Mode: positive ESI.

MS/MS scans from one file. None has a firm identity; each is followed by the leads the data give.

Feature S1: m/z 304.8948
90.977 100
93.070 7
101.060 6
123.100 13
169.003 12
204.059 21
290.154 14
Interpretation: Low-mass fragments fit 101.060 C5H9O2+, 93.070 C7H9+. No formula scored well. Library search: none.

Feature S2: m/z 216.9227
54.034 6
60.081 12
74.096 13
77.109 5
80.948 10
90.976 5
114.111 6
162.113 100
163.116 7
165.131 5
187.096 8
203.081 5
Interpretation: No formula scored well. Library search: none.

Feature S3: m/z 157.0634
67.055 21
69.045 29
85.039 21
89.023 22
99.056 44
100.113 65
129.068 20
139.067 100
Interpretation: Mass differences fit CO to 129.068. Low-mass fragments fit 67.055 C5H7+. No formula scored well. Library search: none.

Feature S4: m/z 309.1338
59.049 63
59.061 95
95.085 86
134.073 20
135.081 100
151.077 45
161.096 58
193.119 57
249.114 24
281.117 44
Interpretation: Low-mass fragments fit 95.085 C7H11+, 59.061 C2H7N2+, 59.049 C3H7O+. No formula scored well. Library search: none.

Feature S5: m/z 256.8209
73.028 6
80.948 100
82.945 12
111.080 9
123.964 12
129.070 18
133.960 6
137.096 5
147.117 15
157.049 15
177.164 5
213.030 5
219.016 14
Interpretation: No formula scored well. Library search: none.

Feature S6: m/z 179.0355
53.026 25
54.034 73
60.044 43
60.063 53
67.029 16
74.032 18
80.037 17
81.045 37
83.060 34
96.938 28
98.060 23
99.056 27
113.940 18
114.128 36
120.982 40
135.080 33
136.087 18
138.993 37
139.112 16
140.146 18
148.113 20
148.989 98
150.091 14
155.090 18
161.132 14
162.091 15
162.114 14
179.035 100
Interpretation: Low-mass fragments fit 67.029 C3H3N2+. No formula scored well. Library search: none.

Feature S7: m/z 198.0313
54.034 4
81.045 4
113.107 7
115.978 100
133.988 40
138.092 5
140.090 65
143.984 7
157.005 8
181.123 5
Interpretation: No formula scored well. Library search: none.

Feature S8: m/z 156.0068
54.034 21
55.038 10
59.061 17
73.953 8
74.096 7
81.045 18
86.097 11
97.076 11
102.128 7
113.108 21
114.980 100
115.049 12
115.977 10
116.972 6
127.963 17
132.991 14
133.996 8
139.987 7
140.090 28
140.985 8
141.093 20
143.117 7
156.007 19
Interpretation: Low-mass fragments fit 81.045 C4H5N2+. No formula scored well. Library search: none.

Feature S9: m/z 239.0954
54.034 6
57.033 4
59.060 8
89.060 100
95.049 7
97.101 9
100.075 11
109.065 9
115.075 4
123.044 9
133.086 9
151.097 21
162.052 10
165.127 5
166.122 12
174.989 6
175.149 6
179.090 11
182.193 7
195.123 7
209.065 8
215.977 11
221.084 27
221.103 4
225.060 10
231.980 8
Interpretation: Mass differences fit H2O to 221.084. Low-mass fragments fit 133.086 C6H13O3+, 109.065 C7H9O+, 97.101 C7H13+, 89.060 C4H9O2+, 59.060 C2H7N2+, 54.034 C3H4N+. Possible markers: 89.060 (polyethylene glycol unit). No formula scored well. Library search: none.

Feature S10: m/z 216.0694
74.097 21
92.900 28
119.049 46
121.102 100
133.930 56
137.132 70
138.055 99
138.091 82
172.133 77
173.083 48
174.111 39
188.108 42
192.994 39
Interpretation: Low-mass fragments fit 138.091 C8H12NO+, 121.102 C9H13+, 74.097 C4H12N+. Ranked ion formulas (unconfirmed): C9H14NO3S+ (42% of fragment height). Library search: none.

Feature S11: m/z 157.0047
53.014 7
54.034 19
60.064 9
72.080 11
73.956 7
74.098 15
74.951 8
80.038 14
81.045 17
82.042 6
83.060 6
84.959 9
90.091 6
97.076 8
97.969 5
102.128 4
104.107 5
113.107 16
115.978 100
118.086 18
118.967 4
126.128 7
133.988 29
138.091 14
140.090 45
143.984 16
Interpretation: Low-mass fragments fit 54.034 C3H4N+. No formula scored well. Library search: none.

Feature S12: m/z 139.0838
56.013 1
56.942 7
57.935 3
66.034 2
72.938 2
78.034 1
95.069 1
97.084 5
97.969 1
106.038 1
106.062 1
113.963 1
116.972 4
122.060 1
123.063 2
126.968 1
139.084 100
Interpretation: No formula scored well. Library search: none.

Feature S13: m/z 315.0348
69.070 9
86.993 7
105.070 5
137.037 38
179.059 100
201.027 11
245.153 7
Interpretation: Low-mass fragments fit 105.070 C8H9+, 69.070 C5H9+. No formula scored well. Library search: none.

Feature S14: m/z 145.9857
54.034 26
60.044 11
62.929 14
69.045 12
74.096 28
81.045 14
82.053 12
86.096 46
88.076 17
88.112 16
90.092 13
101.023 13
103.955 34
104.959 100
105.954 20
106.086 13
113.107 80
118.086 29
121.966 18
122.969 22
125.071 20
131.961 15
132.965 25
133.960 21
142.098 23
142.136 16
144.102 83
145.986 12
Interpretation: No formula scored well. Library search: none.

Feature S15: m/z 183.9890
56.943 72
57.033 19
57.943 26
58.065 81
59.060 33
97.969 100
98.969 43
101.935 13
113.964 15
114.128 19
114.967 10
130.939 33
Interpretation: Likely inorganic or metal-containing ion.

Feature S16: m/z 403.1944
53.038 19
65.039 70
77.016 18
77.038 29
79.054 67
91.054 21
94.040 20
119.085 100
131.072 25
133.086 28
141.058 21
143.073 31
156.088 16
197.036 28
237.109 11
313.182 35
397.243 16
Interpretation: Low-mass fragments fit 133.086 C6H13O3+, 119.085 C9H11+, 91.054 C7H7+, 79.054 C6H7+, 77.038 C6H5+, 65.039 C5H5+, 53.038 C4H5+. Possible markers: 133.086 (polyethylene glycol unit), 91.054 (benzyl or tropylium). No formula scored well. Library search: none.

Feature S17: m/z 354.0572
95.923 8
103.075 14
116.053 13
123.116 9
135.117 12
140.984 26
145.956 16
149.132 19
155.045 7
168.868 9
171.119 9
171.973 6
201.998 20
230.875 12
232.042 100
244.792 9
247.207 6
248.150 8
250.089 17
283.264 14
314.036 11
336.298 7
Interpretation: Low-mass fragments fit 155.045 C6H7N2O3+, 149.132 C11H17+, 135.117 C10H15+, 123.116 C9H15+. No formula scored well. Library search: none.

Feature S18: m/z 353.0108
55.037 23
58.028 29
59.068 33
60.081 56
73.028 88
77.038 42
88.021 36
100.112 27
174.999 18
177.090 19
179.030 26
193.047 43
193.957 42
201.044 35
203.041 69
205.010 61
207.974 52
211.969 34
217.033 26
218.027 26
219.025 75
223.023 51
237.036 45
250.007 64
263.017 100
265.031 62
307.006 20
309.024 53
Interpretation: Low-mass fragments fit 100.112 C6H14N+, 77.038 C6H5+, 73.028 C3H5O2+, 60.081 C3H10N+, 58.028 C2H4NO+. No formula scored well. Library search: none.

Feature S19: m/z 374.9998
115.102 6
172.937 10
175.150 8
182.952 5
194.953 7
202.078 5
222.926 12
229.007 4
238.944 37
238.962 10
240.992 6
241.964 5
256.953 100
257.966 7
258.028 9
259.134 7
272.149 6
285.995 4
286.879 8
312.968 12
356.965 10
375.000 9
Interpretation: Likely inorganic or metal-containing ion.
